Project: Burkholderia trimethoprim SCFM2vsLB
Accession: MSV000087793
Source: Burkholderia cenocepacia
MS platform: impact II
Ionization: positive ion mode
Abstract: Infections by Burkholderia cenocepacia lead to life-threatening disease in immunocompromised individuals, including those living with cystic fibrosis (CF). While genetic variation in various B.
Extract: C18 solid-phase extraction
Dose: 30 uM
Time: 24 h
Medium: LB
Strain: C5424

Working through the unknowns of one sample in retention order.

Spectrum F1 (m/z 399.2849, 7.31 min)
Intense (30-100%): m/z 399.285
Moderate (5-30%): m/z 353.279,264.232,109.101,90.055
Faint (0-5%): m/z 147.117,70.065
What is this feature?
Likely formula C21H38N2O5 ([M+H]+, ion C21H39N2O5+). Likely class: Carboxylic acids and derivatives.
Annotated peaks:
70.065: C4H8N+
90.055: C3H8NO2+
109.101: C8H13+
147.117: C11H15+
264.232: C17H30NO+
353.279: C20H37N2O3+ (loss of CH2O2)
399.285: C21H39N2O5+ precursor

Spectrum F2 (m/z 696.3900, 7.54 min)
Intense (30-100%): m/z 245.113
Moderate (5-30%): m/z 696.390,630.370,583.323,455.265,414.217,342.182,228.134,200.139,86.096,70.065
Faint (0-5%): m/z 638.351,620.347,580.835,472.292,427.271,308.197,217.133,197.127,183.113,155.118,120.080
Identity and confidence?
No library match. Formula: undetermined. Small ions: 86.096 C5H12N+, 70.065 C4H8N+.

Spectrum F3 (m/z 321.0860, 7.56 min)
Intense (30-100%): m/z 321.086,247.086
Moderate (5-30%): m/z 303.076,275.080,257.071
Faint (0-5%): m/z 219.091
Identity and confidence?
Likely formula C18H12N2O4 ([M+H]+, ion C18H13N2O4+).
Annotated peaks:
247.086: C16H11N2O+ (loss of C2H2O3)
257.071: C17H9N2O+ (loss of CH2O2 + H2O)
275.080: C17H11N2O2+ (loss of CH2O2)
303.076: C18H11N2O3+ (loss of H2O)
321.086: C18H13N2O4+ precursor

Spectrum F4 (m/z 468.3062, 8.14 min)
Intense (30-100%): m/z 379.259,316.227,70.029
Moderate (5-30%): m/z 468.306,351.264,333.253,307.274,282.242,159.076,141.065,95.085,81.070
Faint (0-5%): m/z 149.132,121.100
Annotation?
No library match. Tentative formulas, best first: C24H42N3O6+, score 0.11. Small ions: 95.085 C7H11+, 81.070 C6H9+, 70.029 C3H4NO+.

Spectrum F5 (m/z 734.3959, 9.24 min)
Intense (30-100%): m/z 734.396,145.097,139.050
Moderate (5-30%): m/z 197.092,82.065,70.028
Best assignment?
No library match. Formula: undetermined. Small ions: 82.065 C5H8N+, 70.028 C3H4NO+.

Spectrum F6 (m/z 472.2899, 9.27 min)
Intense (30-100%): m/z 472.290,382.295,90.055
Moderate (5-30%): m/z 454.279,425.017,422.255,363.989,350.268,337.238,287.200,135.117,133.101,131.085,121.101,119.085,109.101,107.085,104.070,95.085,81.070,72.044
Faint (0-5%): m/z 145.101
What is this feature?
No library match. Tentative formulas, best first: C24H42NO8+, score 0.72. If C24H42NO8+: peaks explained: 454.279 C24H40NO7+, 422.255 C23H36NO6+, 382.295 C22H40NO4+, 350.268 C21H36NO3+, 337.238 C20H33O4+, 145.101 C11H13+, 135.117 C10H15+, 133.101 C10H13+, 131.085 C10H11+, 121.101 C9H13+, 119.085 C9H11+, 109.101 C8H13+, 107.085 C8H11+, 104.070 C4H10NO2+, 95.085 C7H11+, 90.055 C3H8NO2+, 81.070 C6H9+, 72.044 C3H6NO+. Neutral losses: H2O to 454.279.

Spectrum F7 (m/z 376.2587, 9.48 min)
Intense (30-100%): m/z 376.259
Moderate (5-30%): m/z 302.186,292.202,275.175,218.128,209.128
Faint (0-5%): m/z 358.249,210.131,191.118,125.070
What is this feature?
Tentatively CC(C)(C)C(=O)Nc1cc(NC(=O)C(C)(C)C)cc(NC(=O)C(C)(C)C)c1 (C21H33N3O3, [M+H]+). Likely class: Benzene and substituted derivatives.
Annotated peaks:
125.070: C6H9N2O+
191.118: C11H15N2O+
209.128: C11H17N2O2+
218.128: C12H16N3O+
275.175: C16H23N2O2+
292.202: C16H26N3O2+ (loss of C5H8O)
302.186: C17H24N3O2+ (loss of C4H10O)
376.259: C21H34N3O3+ precursor
Candidates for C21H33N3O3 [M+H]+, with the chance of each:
CC(C)(C)C(=O)Nc1cc(NC(=O)C(C)(C)C)cc(NC(=O)C(C)(C)C)c1 0.69
not listed 0.31

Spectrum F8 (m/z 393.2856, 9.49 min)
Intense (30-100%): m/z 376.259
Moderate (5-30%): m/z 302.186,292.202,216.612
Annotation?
Tentatively CC(C)(C)C(=O)Nc1cc(NC(=O)C(C)(C)C)cc(NC(=O)C(C)(C)C)c1 (C21H33N3O3, [M+NH4]+).
Annotated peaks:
292.202: C16H26N3O2+
376.259: C21H34N3O3+ (loss of NH3)
Candidates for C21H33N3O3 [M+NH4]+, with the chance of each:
CC(C)(C)C(=O)Nc1cc(NC(=O)C(C)(C)C)cc(NC(=O)C(C)(C)C)c1 0.65
not listed 0.35
